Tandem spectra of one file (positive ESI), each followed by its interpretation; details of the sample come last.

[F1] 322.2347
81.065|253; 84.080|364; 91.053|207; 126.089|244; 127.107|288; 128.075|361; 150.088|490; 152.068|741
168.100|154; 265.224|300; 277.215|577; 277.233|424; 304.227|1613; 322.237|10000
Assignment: Best ion formula, uncertain: C19H32NO3+. A better scan would help confirm this. Elutes at 2.0 min.

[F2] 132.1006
51.022|759 (C4H3+ (C2H11NO2 lost)); 58.065|10000 (C3H8N+ (C3H6O2 lost)); 59.069|819; 63.021|809; 65.040|1132; 67.038|542; 77.039|2297; 80.059|584
89.042|322; 90.047|503; 91.055|776; 92.047|558; 103.056|316; 104.055|309
Assignment: Ion formula C6H14NO2+; adduct and structure open. A better scan would help confirm this. (p = 0.98). Elutes at 1.6 min.

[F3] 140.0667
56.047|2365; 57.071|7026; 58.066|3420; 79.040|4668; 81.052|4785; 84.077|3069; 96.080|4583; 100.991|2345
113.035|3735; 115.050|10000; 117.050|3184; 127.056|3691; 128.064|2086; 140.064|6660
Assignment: No confident formula. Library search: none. Elutes at 1.7 min.

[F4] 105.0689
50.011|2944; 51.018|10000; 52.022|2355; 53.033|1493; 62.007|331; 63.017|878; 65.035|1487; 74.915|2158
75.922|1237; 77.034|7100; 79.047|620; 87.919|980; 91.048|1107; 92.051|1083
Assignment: Best ion formula, uncertain: C8H9+. Some main peaks are unassigned, so the spectrum may be mixed. Elutes at 2.0 min.

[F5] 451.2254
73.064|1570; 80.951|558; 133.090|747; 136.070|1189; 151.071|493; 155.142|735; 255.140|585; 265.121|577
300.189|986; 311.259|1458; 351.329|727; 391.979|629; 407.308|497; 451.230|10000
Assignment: Best ion formula, uncertain: C22H36NaO8+. This ion alone may not settle the call. Elutes at 1.9 min.

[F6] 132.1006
58.065|5796 (C3H8N+ (C3H6O2 lost)); 59.072|10000; 60.080|3743 (C3H10N+ (C3H4O2 lost)); 73.029|3853 (C3H5O2+ (C3H9N lost)); 77.039|2018; 79.054|1267 (C6H7+ (2 H2O + NH3 lost)); 91.055|2930; 92.059|786
93.068|757; 105.071|1381; 107.089|745; 115.054|825; 117.057|1710; 132.100|9824 (precursor)
Assignment: Likely formula C6H13NO2 ([M+H]+, ion C6H14NO2+). (p = 0.86). Elutes at 1.7 min.
Possible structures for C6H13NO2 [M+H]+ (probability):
  53% Beta-alanine betaine, C[N+](C)(C)CCC(=O)[O-]
  47% something else

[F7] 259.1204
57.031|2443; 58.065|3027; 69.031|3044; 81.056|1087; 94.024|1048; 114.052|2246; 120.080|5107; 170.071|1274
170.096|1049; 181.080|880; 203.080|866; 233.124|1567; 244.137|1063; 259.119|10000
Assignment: Best ion formula, uncertain: C18H15N2+. A better scan would help confirm this. Elutes at 1.6 min.

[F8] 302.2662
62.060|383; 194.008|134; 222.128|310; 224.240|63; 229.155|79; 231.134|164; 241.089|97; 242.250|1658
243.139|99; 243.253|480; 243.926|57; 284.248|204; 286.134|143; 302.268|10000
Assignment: Best ion formula, uncertain: C17H36NO3+. A better scan would help confirm this. Elutes at 2.0 min.

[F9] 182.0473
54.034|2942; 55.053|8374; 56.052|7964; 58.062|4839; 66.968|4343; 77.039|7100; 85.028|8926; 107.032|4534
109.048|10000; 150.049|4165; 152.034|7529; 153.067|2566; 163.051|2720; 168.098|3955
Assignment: Ion formula C6H8N5S+; adduct and structure open. A better scan would help confirm this. Some main peaks are unassigned, so the spectrum may be mixed. Elutes at 1.8 min.

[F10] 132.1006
51.023|2455 (C4H3+ (C2H11NO2 lost)); 56.046|418; 58.065|10000 (C3H8N+ (C3H6O2 lost)); 59.071|1720; 65.038|909 (C5H5+ (CH9NO2 lost)); 73.026|640; 77.040|1288; 78.044|1030
79.051|980; 91.054|1653; 103.056|665; 105.074|787; 116.055|449; 117.055|432
Assignment: Ion formula C6H14NO2+; adduct and structure open. A better scan would help confirm this. (p = 0.98). Elutes at 1.9 min.
Possible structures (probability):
  17% (2-hydroxy-3-oxopropyl)-trimethylazanium, C[N+](C)(C)CC(O)C=O as [M]+
  13% Beta-alanine betaine, C[N+](C)(C)CCC(=O)[O-] as [M+H]+
  70% something else

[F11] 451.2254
55.053|7607 (C4H7+); 69.068|10000 (C5H9+); 73.065|7061 (C4H9O+); 74.065|3862; 97.099|4993; 115.957|4705; 119.045|5415 (C6H8NaO+); 146.091|2725
173.993|3638; 198.178|3281; 242.094|3398; 277.094|2681; 307.210|5068 (C15H31O6+); 423.226|3191
Assignment: Best ion formula, uncertain: C22H36NaO8+. This ion alone may not settle the call. (p = 0.78). Elutes at 1.9 min.

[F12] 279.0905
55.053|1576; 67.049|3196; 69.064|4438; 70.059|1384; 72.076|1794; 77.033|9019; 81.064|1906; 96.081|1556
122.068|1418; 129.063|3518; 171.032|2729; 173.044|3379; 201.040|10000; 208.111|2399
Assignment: Best ion formula, uncertain: C18H16OP+. A better scan would help confirm this. Some main peaks are unassigned, so the spectrum may be mixed. Elutes at 2.0 min.

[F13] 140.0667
53.001|320; 56.965|253; 57.035|640 (C3H5O+ (C2H6NNaO lost)); 69.034|1495 (C4H5O+ (CH6NNaO lost)); 81.053|992; 87.044|712 (C4H7O2+ (CH4NNa lost)); 96.077|2620 (C4H11NNa+ (CO2 lost)); 97.080|421
97.972|257; 98.057|543 (C3H9NNaO+ (C2H2O lost)); 113.001|330; 115.052|527; 115.945|355; 140.068|10000 (precursor)
Assignment: Best ion formula, uncertain: C5H11NNaO2+. A better scan would help confirm this. (p = 0.82). Elutes at 1.6 min.

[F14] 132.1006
51.023|1274 (C4H3+ (C2H11NO2 lost)); 52.025|350; 53.014|790; 54.023|375; 55.028|612; 58.065|10000 (C3H8N+ (C3H6O2 lost)); 59.072|1034; 68.023|1011
77.038|3020; 78.044|324; 80.023|459; 91.058|496; 92.053|858; 103.052|439
Assignment: Ion formula C6H14NO2+; adduct and structure open. A better scan would help confirm this. (p = 0.98). Elutes at 1.7 min.
Possible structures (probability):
  17% (2-hydroxy-3-oxopropyl)-trimethylazanium, C[N+](C)(C)CC(O)C=O as [M]+
  13% Beta-alanine betaine, C[N+](C)(C)CCC(=O)[O-] as [M+H]+
  70% something else

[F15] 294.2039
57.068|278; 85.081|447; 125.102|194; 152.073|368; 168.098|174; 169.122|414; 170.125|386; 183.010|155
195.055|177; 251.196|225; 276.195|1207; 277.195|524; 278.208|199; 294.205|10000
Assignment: Best ion formula, uncertain: C17H28NO3+. A better scan would help confirm this. Elutes at 1.7 min.

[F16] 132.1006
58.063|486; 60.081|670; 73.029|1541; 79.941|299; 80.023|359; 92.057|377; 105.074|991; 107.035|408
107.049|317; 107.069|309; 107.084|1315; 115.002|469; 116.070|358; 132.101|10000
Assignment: Ion formula C6H14NO2+; adduct and structure open. A better scan would help confirm this. Elutes at 1.7 min.

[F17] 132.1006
51.023|1953 (C4H3+ (C2H11NO2 lost)); 52.031|487; 53.037|2192; 56.048|757 (C3H6N+ (C3H8O2 lost)); 58.066|10000 (C3H8N+ (C3H6O2 lost)); 59.074|933; 60.078|1124; 62.982|690
65.038|2576 (C5H5+ (CH9NO2 lost)); 77.038|792; 79.053|635 (C6H7+ (2 H2O + NH3 lost)); 91.054|590; 104.900|676; 115.054|417
Assignment: Likely formula C6H13NO2 ([M+H]+, ion C6H14NO2+). (p = 0.84). Elutes at 1.7 min.
Possible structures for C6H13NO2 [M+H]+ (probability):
  10% Alanine betaine, CC(C(=O)[O-])[N+](C)(C)C
  90% something else

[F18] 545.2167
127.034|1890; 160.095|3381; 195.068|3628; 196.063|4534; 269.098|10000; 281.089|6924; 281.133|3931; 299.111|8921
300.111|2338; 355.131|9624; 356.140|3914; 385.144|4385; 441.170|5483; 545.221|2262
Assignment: Likely formula C23H38O13 ([M+Na]+, ion C23H38NaO13+). Likely class: Carboxylic acids and derivatives. A better scan would help confirm this. (p = 0.92). Elutes at 1.6 min.

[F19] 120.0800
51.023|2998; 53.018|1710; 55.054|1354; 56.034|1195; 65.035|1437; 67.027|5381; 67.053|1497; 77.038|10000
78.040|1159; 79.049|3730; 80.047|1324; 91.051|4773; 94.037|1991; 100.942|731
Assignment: Ion formula C8H10N+; adduct and structure open. A better scan would help confirm this. Some main peaks are unassigned, so the spectrum may be mixed. Elutes at 1.6 min.

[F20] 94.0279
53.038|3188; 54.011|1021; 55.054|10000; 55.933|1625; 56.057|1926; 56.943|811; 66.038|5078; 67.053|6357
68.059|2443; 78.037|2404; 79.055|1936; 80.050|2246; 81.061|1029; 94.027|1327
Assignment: Best ion formula, uncertain: C5H4NO+. A better scan would help confirm this. Some main peaks are unassigned, so the spectrum may be mixed. Elutes at 1.6 min.

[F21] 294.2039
53.036|2710; 55.054|5801 (C4H7+); 56.047|2019; 57.070|10000 (C4H9+); 67.054|2661 (C5H7+); 69.069|2715 (C5H9+); 71.010|2469; 79.053|3625 (C6H7+)
80.049|3198 (C5H6N+); 81.069|2920 (C6H9+); 84.082|4045; 95.050|2401 (C6H7O+); 99.045|1704 (C5H7O2+); 169.120|1803 (C10H17O2+)
Assignment: Best ion formula, uncertain: C17H28NO3+. (p = 0.57). Elutes at 1.7 min.

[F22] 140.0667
53.038|3303 (C4H5+ (CH6NNaO2 lost)); 56.943|4243; 58.065|2849 (C3H8N+ (C2H3NaO2 lost)); 63.050|1981; 65.040|6733 (C5H5+ (H6NNaO2 lost)); 68.998|6934; 70.064|10000 (C4H8N+ (CH3NaO2 lost)); 82.942|1528
115.057|4119; 116.054|3755
Assignment: Likely formula C5H11NO2 ([M+Na]+, ion C5H11NNaO2+). A better scan would help confirm this. (p = 0.73). Elutes at 1.6 min.

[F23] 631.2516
154.081|1088; 183.065|1143 (C9H11O4+); 200.991|438; 225.161|426; 227.056|582 (C10H11O6+); 233.057|1719; 271.090|541; 288.071|1615
441.173|516; 463.252|662; 473.205|493 (C22H33O11+); 527.208|1212; 527.254|1338; 631.252|10000 (precursor)
Assignment: Likely formula C27H44O15 ([M+Na]+, ion C27H44NaO15+). Likely class: Carboxylic acids and derivatives. A better scan would help confirm this. (p = 0.90). Elutes at 1.7 min.
Possible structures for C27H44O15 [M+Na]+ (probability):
  13% CC(O)CC(=O)OC(C)CC(=O)OC(C)CC(=O)OC(C)CC(=O)OC(C)CC(=O)OC(C)CC(=O)OCC(O)CO (in silico)
  4% CC(O)CC(=O)OC(C)CC(=O)OC(C)CC(=O)OCC(O)COC(=O)CC(C)OC(=O)CC(C)OC(=O)CC(C)O
  83% something else

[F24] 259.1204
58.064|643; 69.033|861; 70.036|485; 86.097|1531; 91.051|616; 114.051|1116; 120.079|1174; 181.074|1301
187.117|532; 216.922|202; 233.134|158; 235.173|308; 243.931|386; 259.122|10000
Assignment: Ion formula C18H15N2+; adduct and structure open. A better scan would help confirm this. Elutes at 1.6 min.

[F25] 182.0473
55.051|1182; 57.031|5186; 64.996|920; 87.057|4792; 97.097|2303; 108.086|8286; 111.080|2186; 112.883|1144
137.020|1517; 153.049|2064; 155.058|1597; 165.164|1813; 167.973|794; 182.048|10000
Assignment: Best ion formula, uncertain: C6H8N5S+. A better scan would help confirm this. Some main peaks are unassigned, so the spectrum may be mixed. Elutes at 1.8 min.

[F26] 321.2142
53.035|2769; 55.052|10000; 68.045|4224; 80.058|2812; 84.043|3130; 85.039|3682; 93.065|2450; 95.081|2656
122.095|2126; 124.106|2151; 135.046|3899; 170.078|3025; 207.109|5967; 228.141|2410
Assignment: Small ions: 85.039 C3H5N2O+. No confident formula. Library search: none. Elutes at 1.5 min.

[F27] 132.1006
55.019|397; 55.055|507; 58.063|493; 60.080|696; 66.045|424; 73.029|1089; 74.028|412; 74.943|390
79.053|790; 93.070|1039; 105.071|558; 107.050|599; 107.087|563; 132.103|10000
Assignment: Best ion formula, uncertain: C6H14NO2+. Elutes at 1.7 min.

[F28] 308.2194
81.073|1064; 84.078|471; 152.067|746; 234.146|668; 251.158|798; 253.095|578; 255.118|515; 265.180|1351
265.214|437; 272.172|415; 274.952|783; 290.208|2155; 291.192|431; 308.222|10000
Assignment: Best ion formula, uncertain: C18H30NO3+. A better scan would help confirm this. Elutes at 1.9 min.

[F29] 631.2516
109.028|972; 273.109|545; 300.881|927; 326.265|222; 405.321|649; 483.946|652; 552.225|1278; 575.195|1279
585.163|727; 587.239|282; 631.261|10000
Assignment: Ion formula C27H44NaO15+; adduct and structure open. A better scan would help confirm this. Elutes at 1.7 min.

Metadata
Sample origin: Antarctic bacteria
Acquired on: Agilent QTOF
This injection: medium: CGA; treatment: untreated control
Project: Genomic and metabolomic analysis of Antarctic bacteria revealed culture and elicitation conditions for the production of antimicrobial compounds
